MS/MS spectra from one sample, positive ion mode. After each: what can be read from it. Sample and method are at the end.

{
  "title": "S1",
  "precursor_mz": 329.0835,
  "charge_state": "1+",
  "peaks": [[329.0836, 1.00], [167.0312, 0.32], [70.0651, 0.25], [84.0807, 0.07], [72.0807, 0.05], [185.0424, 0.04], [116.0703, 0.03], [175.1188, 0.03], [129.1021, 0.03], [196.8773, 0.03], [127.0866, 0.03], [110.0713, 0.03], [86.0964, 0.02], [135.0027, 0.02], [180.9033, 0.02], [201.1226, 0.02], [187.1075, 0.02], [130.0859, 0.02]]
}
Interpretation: Precursor loses C6H10O5 to 167.0312. Fragments with one fitting formula: 127.0866 C6H11N2O+, 116.0703 C5H10NO2+, 110.0713 C5H8N3+, 86.0964 C5H12N+, 84.0807 C5H10N+, 72.0807 C4H10N+, 70.0651 C4H8N+. Often a marker: 84.0807 (lysine or pipecolate immonium), 70.0651 (proline immonium); isomers are possible. Candidate ion formulas, none certain: C10H13N6O7+, score 0.13. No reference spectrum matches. Eluted at 22 s.

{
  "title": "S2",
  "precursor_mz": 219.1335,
  "peaks": [[86.0962, 1.00, "C5H12N+"], [72.0807, 0.63, "C4H10N+"], [60.0445, 0.42, "C2H6NO+"], [132.1017, 0.22, "C6H14NO2+ (C3H5NO2 lost)"], [173.1282, 0.15, "C8H17N2O2+ (CH2O2 lost)"], [219.1332, 0.14, "C9H19N2O4+ (precursor)"], [74.0599, 0.14, "C3H8NO+"], [55.0545, 0.07, "C4H7+"], [120.0653, 0.05, "C4H10NO3+ (C5H9NO lost)"], [84.0443, 0.05, "C4H6NO+"], [201.1229, 0.05, "C9H17N2O3+ (H2O lost)"], [69.0699, 0.05, "C5H9+"], [85.0282, 0.03], [56.0497, 0.03], [148.0602, 0.03], [102.0548, 0.02], [118.0863, 0.02]]
}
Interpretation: Likely formula C9H18N2O4 ([M+H]+, ion C9H19N2O4+). Class: Carboxylic acids and derivatives. Eluted at 24 s.
Ranked candidates for C9H18N2O4 [M+H]+: 0.30 Serylleucine, CC(C)CC(NC(=O)C(N)CO)C(=O)O | 0.13 Ser-Ile, CCC(C)C(NC(=O)C(N)CO)C(=O)O | 0.57 other

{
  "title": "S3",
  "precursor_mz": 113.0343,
  "peaks": [[113.0343, 1.00, "C4H5N2O2+ (precursor)"], [70.0287, 0.39, "C3H4NO+ (HNCO lost)"], [96.0078, 0.24, "C4H2NO2+ (NH3 lost)"], [69.0335, 0.05], [95.0238, 0.03, "C4H3N2O+ (H2O lost)"], [67.0542, 0.02], [70.0651, 0.01], [96.0635, 0.01], [96.0442, 0.01]]
}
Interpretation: Tentatively Uracil, O=c1cc[nH]c(=O)[nH]1 or a related isomer (C4H4N2O2, [M+H]+). Class: Diazines. Eluted at 24 s.
Ranked candidates for C4H4N2O2 [M+H]+: 0.40 Uracil, O=c1cc[nH]c(=O)[nH]1 | 0.60 other

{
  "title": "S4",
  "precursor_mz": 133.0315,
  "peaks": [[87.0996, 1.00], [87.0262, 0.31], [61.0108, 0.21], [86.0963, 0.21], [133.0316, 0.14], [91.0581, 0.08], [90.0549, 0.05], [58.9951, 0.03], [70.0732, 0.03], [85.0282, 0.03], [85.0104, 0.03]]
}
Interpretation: Precursor loses CH2O2 to 87.0262. Formula: undetermined. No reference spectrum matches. Eluted at 25 s.

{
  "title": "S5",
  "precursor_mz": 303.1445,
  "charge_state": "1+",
  "peaks": [[110.0711, 1.00, "C5H8N3+"], [156.0765, 0.25, "C6H10N3O2+"], [303.1436, 0.20, "C15H19N4O3+ (precursor)"], [285.1338, 0.11, "C15H17N4O2+ (H2O lost)"], [120.0806, 0.11, "C8H10N+"], [83.0602, 0.09, "C4H7N2+"], [70.0651, 0.06, "C4H8N+"], [72.0807, 0.06, "C4H10N+"], [93.0446, 0.06, "C5H5N2+"], [86.0962, 0.04, "C5H12N+"], [257.1394, 0.04], [84.0443, 0.03], [147.0762, 0.03], [212.1180, 0.03], [137.0455, 0.03], [84.0807, 0.03], [129.1019, 0.02], [138.0658, 0.02]]
}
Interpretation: Tentatively Histidinyl-Phenylalanine, NC(Cc1cnc[nH]1)C(=O)NC(Cc1ccccc1)C(=O)O or a related isomer (C15H18N4O3, [M+H]+). Eluted at 26 s.
Ranked candidates for C15H18N4O3 [M+H]+: 0.34 Histidinyl-Phenylalanine, NC(Cc1cnc[nH]1)C(=O)NC(Cc1ccccc1)C(=O)O | 0.05 Phe-his, NC(Cc1ccccc1)C(=O)NC(Cc1cnc[nH]1)C(=O)O | 0.61 other

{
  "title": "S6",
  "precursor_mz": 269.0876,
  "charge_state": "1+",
  "peaks": [[137.0455, 1.00, "C5H5N4O+ (piece *n1cnc2c(=O)nc[nH]c21)"], [110.0711, 0.46, "C5H8N3+"], [251.1497, 0.04], [83.0602, 0.04], [93.0445, 0.03], [136.0755, 0.03], [156.0764, 0.02], [223.1549, 0.02]]
}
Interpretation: Likely Inosine, O=c1nc[nH]c2c1ncn2C1OC(CO)C(O)C1O (C10H12N4O5, [M+H]+). Class: Purine nucleosides. Eluted at 26 s.
Ranked candidates for C10H12N4O5 [M+H]+: 0.82 Inosine, O=c1nc[nH]c2c1ncn2C1OC(CO)C(O)C1O | 0.18 other

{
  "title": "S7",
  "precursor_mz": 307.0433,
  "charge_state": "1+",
  "peaks": [[307.0433, 1.00, "C10H12KN4O5+ (precursor)"], [175.0014, 0.43, "C5H4KN4O+"], [145.0493, 0.20], [127.0387, 0.08], [85.0283, 0.06, "C4H5O2+"], [84.0443, 0.04, "C4H6NO+"], [182.0804, 0.03, "C9H12NO3+"], [136.0753, 0.03, "C8H10NO+"], [130.0496, 0.02, "C5H8NO3+"], [99.0436, 0.02, "C5H7O2+"], [70.0650, 0.02, "C4H8N+"], [57.0336, 0.02, "C3H5O+"], [174.0383, 0.02], [97.0282, 0.01], [69.0334, 0.01], [175.0417, 0.01]]
}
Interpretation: Likely Inosine, O=c1nc[nH]c2c1ncn2C1OC(CO)C(O)C1O (C10H12N4O5, [M+K]+). Class: Purine nucleosides. This ion alone may not settle the call. Eluted at 27 s.

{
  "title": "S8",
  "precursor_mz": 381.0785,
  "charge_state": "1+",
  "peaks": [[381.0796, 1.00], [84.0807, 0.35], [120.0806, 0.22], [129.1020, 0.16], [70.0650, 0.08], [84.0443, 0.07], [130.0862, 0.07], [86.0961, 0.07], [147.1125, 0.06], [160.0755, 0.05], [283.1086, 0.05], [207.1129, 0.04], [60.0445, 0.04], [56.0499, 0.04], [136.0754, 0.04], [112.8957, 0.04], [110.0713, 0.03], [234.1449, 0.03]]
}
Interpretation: Fragments with one fitting formula: 147.1125 C6H15N2O2+, 136.0754 C8H10NO+, 130.0862 C6H12NO2+, 129.1020 C6H13N2O+, 120.0806 C8H10N+, 110.0713 C5H8N3+, 86.0961 C5H12N+, 84.0807 C5H10N+, 84.0443 C4H6NO+, 70.0650 C4H8N+, 60.0445 C2H6NO+, 56.0499 C3H6N+. Often a marker: 120.0806 (phenylalanine immonium), 86.0961 (leucine or isoleucine immonium), 84.0807 (lysine or pipecolate immonium); isomers are possible. Formula: undetermined. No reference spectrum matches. Eluted at 27 s.

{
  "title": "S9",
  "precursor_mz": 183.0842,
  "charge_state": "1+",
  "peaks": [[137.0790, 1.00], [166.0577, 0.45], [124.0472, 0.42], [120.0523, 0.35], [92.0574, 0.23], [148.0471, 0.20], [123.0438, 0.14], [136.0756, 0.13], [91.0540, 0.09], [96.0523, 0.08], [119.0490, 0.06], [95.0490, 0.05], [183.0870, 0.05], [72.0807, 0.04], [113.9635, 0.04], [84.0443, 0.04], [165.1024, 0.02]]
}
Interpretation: Composition C9H12NO3+; not identified further. The selected precursor is its M+1 isotope peak. Eluted at 28 s.

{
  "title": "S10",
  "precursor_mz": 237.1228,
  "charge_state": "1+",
  "peaks": [[120.0806, 1.00, "C8H10N+"], [166.0860, 0.38, "C9H12NO2+ (C3H5NO lost)"], [150.0580, 0.33], [60.0445, 0.30, "C2H6NO+"], [104.0527, 0.13], [133.0316, 0.12], [61.0108, 0.11], [177.0113, 0.10], [143.0812, 0.09, "C6H11N2O2+ (C6H6O lost)"], [56.0497, 0.09, "C3H6N+"], [237.1231, 0.08, "C12H17N2O3+ (precursor)"], [191.0846, 0.04], [152.0160, 0.04], [70.0651, 0.04], [189.0867, 0.03], [191.1175, 0.03], [103.0539, 0.03], [86.0962, 0.03]]
}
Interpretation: Likely formula C12H16N2O3 ([M+H]+, ion C12H17N2O3+). Class: Carboxylic acids and derivatives. Eluted at 28 s.
Ranked candidates for C12H16N2O3 [M+H]+: 0.27 Ala-phe, CC(N)C(=O)NC(Cc1ccccc1)C(=O)O | 0.04 beta-Ala-Phe, NCCC(=O)NC(Cc1ccccc1)C(=O)O | 0.69 other

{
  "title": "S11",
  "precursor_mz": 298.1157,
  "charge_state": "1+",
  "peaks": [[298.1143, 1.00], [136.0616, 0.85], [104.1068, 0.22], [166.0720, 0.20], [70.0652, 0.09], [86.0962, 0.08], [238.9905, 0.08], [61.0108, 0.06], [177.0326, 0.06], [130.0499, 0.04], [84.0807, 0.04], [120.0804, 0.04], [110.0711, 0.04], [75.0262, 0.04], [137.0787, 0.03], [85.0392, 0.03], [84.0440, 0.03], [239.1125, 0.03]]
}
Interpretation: Fragments with one fitting formula: 166.0720 C6H8N5O+, 136.0616 C5H6N5+, 104.1068 C5H14NO+, 86.0962 C5H12N+, 70.0652 C4H8N+. Often a marker: 136.0616 (protonated adenine), 104.1068 (choline); isomers are possible. Formula: undetermined. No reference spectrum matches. Eluted at 28 s.

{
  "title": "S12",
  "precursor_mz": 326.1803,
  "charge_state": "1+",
  "peaks": [[86.0962, 1.00, "C5H12N+"], [132.1017, 0.65, "C6H14NO2+"], [70.0651, 0.46, "C4H8N+"], [110.0710, 0.25, "C5H8N3+"], [213.1229, 0.20, "C10H17N2O3+"], [211.1434, 0.09, "C11H19N2O2+"], [195.0873, 0.08, "C8H11N4O2+"], [116.0703, 0.07, "C5H10NO2+"], [136.0754, 0.07, "C8H10NO+"], [326.1756, 0.06], [183.1486, 0.06, "C10H19N2O+"], [122.0709, 0.05, "C6H8N3+"], [84.0807, 0.05, "C5H10N+"], [120.0805, 0.04], [104.1068, 0.04], [178.0610, 0.04], [98.0596, 0.03], [112.0503, 0.03]]
}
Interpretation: Best ion formula, uncertain: C14H24N5O4+. A better scan would help confirm this. Eluted at 29 s.

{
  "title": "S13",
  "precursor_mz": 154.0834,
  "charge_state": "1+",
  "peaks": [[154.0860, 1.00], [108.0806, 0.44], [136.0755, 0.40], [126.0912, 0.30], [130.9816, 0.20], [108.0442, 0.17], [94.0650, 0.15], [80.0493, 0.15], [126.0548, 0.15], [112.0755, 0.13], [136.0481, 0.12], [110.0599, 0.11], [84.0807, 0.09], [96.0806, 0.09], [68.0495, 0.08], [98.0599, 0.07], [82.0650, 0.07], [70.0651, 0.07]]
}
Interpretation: Fragments with one fitting formula: 112.0755 C6H10NO+, 110.0599 C6H8NO+, 108.0442 C6H6NO+, 98.0599 C5H8NO+, 84.0807 C5H10N+, 82.0650 C5H8N+, 80.0493 C5H6N+, 70.0651 C4H8N+. Often a marker: 84.0807 (lysine or pipecolate immonium), 70.0651 (proline immonium); isomers are possible. Formula: undetermined. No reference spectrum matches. Eluted at 31 s.

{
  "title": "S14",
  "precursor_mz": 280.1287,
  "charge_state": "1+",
  "peaks": [[120.0805, 1.00, "C8H10N+"], [221.0181, 0.37], [104.1068, 0.34, "C5H14NO+"], [133.0605, 0.18, "C4H9N2O3+"], [263.1023, 0.11, "C13H15N2O4+ (NH3 lost)"], [86.0962, 0.10, "C5H12N+"], [87.0551, 0.08, "C3H7N2O+"], [280.1274, 0.08, "C13H18N3O4+ (precursor)"], [200.0702, 0.06, "C12H10NO2+ (CH8N2O2 lost)"], [103.0540, 0.06, "C8H7+"], [91.0540, 0.06, "C7H7+"], [246.0756, 0.05], [175.0863, 0.05, "C10H11N2O+"], [70.0651, 0.04, "C4H8N+"], [221.0907, 0.03], [166.0859, 0.03], [84.0442, 0.03], [84.0806, 0.03]]
}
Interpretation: Tentatively asparaginyl-phenylalanine, NC(=O)CC(N)C(=O)NC(Cc1ccccc1)C(=O)O or a related isomer (C13H17N3O4, [M+H]+). Class: Carboxylic acids and derivatives. Eluted at 31 s.
Ranked candidates for C13H17N3O4 [M+H]+: 0.67 asparaginyl-phenylalanine, NC(=O)CC(N)C(=O)NC(Cc1ccccc1)C(=O)O | 0.33 other

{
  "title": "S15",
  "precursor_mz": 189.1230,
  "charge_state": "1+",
  "peaks": [[88.0214, 1.00], [74.0599, 0.52, "C3H8NO+"], [120.0654, 0.22, "C4H10NO3+ (C4H7N lost)"], [86.0962, 0.18, "C5H12N+"], [72.0807, 0.15, "C4H10N+"], [120.0803, 0.12], [56.0497, 0.10, "C3H6N+"], [162.0545, 0.10], [76.0392, 0.08, "C2H6NO2+"], [105.9628, 0.08], [76.0215, 0.08], [173.0923, 0.06, "C7H13N2O3+ (CH4 lost)"], [87.0995, 0.05], [60.0446, 0.05, "C2H6NO+"], [84.0443, 0.05, "C4H6NO+"], [102.0548, 0.04, "C4H8NO2+ (C4H9NO lost)"], [174.0215, 0.04], [84.0806, 0.04, "C5H10N+"]]
}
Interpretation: Likely formula C8H16N2O3 ([M+H]+, ion C8H17N2O3+). Eluted at 33 s.

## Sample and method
Organism: Mus musculus
Mass spectrometer: Q Exactive
Method: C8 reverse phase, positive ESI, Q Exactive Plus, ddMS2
Time: 89 days
Material: stomach tissue
Health: Chagas disease (infected)
Stomach position: left
Dataset: Mice GIMap Stomach Positive
